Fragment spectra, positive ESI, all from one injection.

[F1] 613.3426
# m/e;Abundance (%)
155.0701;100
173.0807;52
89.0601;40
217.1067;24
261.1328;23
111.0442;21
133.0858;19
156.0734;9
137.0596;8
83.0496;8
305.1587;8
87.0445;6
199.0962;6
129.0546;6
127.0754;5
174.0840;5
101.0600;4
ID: Ion formula probably C28H53O14+. Confidence 0.90. Retention time: 218 s.
Peak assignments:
  83.0496 C5H7O+
  87.0445 C4H7O2+
  89.0601 C4H9O2+
  101.0600 C5H9O2+
  111.0442 C6H7O2+
  127.0754 C7H11O2+
  129.0546 C6H9O3+
  133.0858 C6H13O3+
  137.0596 C8H9O2+
  199.0962 C10H15O4+
  217.1067 C10H17O5+
  261.1328 C12H21O6+
  305.1587 C14H25O7+

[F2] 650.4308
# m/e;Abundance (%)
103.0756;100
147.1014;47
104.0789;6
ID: C29H64NO14+; most likely C29H60O14 as [M+NH4]+. No structure assigned. Confidence 0.84. Retention time: 219 s.
Candidates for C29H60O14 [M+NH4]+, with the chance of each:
  CCOCCOCCOCCOCCOCCOCCOCCOCCOCCOCCOCCOCCOCCOC (0.23)
  none of these (0.77)
Peak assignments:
  103.0756 C5H11O2+
  147.1014 C7H15O3+

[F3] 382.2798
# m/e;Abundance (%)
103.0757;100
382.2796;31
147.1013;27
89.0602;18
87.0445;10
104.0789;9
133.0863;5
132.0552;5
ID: Ion formula probably C18H40NO7+. Confidence 0.76. Retention time: 220 s.
Peak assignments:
  87.0445 C4H7O2+
  89.0602 C4H9O2+
  103.0757 C5H11O2+
  133.0863 C6H13O3+
  147.1013 C7H15O3+
  382.2796 C18H40NO7+ precursor

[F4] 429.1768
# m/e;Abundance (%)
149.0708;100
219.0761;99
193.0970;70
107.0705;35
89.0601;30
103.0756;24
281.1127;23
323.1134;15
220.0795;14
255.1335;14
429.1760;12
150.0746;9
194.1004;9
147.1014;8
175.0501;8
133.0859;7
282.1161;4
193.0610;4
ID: Ion formula probably C21H25N4O6+. Confidence 0.56. Retention time: 220 s.
Candidates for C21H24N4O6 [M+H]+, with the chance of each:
  Cc1ccc(NC(=O)Nc2ccc(C)c(NC(=O)OCCOCCO)c2)cc1N=C=O (in silico) (0.14)
  none of these (0.86)
Peak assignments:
  103.0756 C5H11O2+
  107.0705 C4H11O3+
  147.1014 C7H15O3+
  149.0708 C8H9N2O+
  175.0501 C9H7N2O2+
  193.0610 C9H9N2O3+
  193.0970 C10H13N2O2+
  219.0761 C11H11N2O3+
  255.1335 C12H19N2O4+ (C9H6N2O2 lost)
  281.1127 C13H17N2O5+ (C8H8N2O lost)
  323.1134 C17H15N4O3+ (C4H10O3 lost)
  429.1760 C21H25N4O6+ precursor

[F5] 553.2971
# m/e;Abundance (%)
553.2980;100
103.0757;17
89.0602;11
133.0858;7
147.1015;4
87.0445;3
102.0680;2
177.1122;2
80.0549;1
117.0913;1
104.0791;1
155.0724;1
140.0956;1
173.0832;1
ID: C24H50KO11+; most likely C24H50O11 as [M+K]+. No structure assigned. Another ion of the same compound would help confirm this. Confidence 0.87. Retention time: 221 s.
Peak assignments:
  87.0445 C4H7O2+
  89.0602 C4H9O2+
  103.0757 C5H11O2+
  117.0913 C6H13O2+
  133.0858 C6H13O3+
  147.1015 C7H15O3+
  177.1122 C8H17O4+
  553.2980 C24H50KO11+ precursor

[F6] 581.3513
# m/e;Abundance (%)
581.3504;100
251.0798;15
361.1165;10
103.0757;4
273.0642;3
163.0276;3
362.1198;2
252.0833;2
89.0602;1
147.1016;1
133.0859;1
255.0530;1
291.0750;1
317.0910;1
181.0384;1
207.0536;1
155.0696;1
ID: Composition C26H54NaO12+; not identified further. Another ion of the same compound would help confirm this. Retention time: 222 s.

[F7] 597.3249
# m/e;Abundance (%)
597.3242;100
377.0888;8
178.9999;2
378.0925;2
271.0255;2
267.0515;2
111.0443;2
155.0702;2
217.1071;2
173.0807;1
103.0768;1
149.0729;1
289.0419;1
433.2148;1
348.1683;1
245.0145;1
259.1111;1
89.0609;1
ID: Ion formula probably C26H54KO12+. Another ion of the same compound would help confirm this. Retention time: 222 s.

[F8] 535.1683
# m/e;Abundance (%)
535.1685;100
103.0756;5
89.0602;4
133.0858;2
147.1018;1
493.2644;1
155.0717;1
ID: Candidate ion formulas, none certain: C22H31O15+ 0.21. Small ions: 89.0602 C4H9O2+. Possible markers: 89.0602 (polyethylene glycol unit). Retention time: 223 s.

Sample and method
Sample origin: Homo sapiens
Mass spectrometer: Q Exactive
Preparation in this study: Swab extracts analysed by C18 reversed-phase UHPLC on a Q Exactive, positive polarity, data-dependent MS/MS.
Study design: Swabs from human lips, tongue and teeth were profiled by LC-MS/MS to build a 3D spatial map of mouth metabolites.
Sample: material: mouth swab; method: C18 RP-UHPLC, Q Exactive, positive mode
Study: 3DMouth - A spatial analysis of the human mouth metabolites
